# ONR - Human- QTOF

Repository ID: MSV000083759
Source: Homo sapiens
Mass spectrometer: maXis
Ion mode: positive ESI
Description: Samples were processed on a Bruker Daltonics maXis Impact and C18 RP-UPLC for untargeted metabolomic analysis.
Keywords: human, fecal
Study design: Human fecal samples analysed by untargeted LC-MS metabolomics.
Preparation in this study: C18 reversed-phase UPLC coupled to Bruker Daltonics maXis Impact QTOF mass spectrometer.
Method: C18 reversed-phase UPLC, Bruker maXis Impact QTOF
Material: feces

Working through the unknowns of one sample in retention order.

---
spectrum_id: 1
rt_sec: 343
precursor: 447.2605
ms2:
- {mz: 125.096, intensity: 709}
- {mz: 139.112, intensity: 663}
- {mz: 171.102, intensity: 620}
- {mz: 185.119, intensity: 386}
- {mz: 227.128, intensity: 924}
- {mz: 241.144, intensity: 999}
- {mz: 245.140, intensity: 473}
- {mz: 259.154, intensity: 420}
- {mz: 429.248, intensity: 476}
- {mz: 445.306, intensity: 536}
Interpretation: Best ion formula, uncertain: C22H39O9+.
Fragment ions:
  429.248: C22H37O8+ loss of H2O
  259.154: C13H23O5+
  245.140: C12H21O5+
  241.144: C13H21O4+
  227.128: C12H19O4+
  171.102: C9H15O3+
  139.112: C9H15O+
  125.096: C8H13O+

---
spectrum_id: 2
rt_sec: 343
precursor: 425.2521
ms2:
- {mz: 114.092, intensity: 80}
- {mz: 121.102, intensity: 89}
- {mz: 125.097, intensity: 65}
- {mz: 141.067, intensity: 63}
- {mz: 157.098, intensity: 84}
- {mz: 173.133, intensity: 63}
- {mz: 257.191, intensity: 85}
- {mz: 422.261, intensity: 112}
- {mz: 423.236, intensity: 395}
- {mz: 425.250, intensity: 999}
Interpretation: Best ion formula, uncertain: C21H38NaO7+. This ion alone may not settle the call.
Fragment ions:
  425.250: C21H38NaO7+ precursor
  257.191: C18H25O+
  173.133: C13H17+
  125.097: C8H13O+
  121.102: C9H13+

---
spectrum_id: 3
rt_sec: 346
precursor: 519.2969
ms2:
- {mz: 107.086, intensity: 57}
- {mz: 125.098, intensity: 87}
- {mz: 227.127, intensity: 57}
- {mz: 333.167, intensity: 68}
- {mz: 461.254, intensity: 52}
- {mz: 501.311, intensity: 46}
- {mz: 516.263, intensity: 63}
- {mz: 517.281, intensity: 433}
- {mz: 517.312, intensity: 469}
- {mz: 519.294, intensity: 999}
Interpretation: Small ions: 107.086 C8H11+.

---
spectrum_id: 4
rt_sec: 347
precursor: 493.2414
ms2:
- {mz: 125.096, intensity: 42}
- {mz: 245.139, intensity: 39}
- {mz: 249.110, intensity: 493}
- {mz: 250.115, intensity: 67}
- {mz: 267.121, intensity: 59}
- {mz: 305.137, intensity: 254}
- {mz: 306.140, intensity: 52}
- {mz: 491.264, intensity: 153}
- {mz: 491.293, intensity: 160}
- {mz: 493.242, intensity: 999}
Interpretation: Ion C24H38NaO9+, likely [M+Na]+ of C24H38O9; structure open. This scan alone may not settle the call.
Fragment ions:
  493.242: C24H38NaO9+ precursor
  305.137: C15H22NaO5+
  267.121: C12H20NaO5+
  249.110: C12H18NaO4+
  245.139: C12H21O5+
  125.096: C8H13O+

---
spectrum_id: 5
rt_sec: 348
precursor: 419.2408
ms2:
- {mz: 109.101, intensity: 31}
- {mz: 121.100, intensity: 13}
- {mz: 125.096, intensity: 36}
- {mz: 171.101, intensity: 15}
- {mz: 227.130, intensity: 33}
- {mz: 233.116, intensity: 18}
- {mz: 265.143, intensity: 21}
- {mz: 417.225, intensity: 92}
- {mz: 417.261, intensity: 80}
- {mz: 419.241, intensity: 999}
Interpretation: Small ions: 125.096 C8H13O+.

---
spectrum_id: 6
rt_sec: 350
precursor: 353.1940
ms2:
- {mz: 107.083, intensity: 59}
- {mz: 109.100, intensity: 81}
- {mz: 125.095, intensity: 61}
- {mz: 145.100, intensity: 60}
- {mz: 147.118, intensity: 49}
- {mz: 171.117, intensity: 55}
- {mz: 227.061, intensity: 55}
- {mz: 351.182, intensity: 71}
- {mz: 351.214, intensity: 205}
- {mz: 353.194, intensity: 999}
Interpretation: Best ion formula, uncertain: C17H30NaO6+. This ion alone may not settle the call.

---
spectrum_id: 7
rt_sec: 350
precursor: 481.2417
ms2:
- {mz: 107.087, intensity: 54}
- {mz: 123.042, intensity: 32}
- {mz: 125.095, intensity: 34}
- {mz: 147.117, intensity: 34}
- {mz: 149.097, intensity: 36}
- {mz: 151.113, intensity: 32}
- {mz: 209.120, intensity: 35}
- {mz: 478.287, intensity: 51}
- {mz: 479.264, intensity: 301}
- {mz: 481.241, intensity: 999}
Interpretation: Best ion formula, uncertain: C23H38NaO9+. This ion alone may not settle the call.

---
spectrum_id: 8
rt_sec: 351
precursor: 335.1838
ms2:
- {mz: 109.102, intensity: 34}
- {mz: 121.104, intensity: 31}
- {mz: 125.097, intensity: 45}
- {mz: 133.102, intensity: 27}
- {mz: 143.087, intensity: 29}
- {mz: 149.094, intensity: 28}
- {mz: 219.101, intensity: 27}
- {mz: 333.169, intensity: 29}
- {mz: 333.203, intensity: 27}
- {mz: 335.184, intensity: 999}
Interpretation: Best ion formula, uncertain: C17H28NaO5+.

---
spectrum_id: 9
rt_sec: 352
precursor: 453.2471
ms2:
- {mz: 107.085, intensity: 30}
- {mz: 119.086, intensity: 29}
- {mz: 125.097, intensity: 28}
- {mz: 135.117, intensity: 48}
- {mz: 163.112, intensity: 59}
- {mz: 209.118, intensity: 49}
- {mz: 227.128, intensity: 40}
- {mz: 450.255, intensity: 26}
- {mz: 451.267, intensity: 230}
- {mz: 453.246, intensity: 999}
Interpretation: Small ions: 135.117 C10H15+, 125.097 C8H13O+, 119.086 C9H11+, 107.085 C8H11+.

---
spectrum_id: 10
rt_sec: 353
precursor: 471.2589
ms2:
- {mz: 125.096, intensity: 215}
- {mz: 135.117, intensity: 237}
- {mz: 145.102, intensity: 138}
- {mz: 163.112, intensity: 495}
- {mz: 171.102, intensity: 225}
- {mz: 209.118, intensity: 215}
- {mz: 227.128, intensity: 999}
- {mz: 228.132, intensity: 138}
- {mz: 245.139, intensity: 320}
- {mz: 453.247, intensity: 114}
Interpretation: Ion C24H39O9+, likely [M+H]+ of C24H38O9; structure open.
Fragment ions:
  245.139: C12H21O5+
  227.128: C12H19O4+
  209.118: C12H17O3+
  171.102: C9H15O3+
  163.112: C11H15O+
  145.102: C11H13+
  135.117: C10H15+
  125.096: C8H13O+

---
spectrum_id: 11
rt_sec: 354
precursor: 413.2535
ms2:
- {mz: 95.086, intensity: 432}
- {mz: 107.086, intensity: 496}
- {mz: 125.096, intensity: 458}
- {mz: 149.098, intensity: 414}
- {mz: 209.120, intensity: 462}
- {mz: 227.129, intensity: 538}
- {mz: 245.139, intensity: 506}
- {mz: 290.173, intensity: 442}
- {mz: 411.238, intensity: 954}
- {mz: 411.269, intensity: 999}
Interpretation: Best ion formula, uncertain: C22H37O7+.
Fragment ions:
  245.139: C12H21O5+
  227.129: C12H19O4+
  125.096: C8H13O+
  107.086: C8H11+
  95.086: C7H11+

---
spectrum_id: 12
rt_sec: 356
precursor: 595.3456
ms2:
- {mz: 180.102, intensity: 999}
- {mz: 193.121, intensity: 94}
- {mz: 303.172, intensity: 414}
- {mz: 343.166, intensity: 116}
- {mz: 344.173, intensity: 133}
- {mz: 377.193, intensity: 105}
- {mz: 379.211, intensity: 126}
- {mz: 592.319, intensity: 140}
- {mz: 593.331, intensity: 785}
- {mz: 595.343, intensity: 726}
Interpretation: No confident match or formula.

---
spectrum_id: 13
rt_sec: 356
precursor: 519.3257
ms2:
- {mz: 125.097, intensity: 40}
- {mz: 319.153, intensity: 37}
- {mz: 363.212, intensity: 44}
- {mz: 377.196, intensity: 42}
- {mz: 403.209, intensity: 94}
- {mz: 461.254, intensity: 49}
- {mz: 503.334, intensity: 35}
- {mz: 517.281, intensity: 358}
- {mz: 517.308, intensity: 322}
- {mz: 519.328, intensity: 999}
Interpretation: Small ions: 125.097 C8H13O+.

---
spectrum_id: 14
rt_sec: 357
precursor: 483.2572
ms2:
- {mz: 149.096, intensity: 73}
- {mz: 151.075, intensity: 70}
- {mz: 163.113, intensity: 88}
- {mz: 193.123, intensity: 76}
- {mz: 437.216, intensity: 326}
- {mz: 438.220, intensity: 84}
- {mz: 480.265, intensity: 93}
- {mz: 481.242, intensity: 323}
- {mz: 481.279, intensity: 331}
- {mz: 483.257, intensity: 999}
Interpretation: Losses from the precursor: C2H6O to 437.216. Small ions: 163.113 C11H15O+, 149.096 C10H13O+.

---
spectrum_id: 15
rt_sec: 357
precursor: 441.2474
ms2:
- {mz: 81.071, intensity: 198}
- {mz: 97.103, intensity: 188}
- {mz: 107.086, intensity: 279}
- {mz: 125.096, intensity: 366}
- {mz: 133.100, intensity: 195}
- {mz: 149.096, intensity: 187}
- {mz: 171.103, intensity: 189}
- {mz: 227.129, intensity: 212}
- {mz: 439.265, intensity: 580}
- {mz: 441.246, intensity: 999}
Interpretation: Small ions: 125.096 C8H13O+, 107.086 C8H11+.
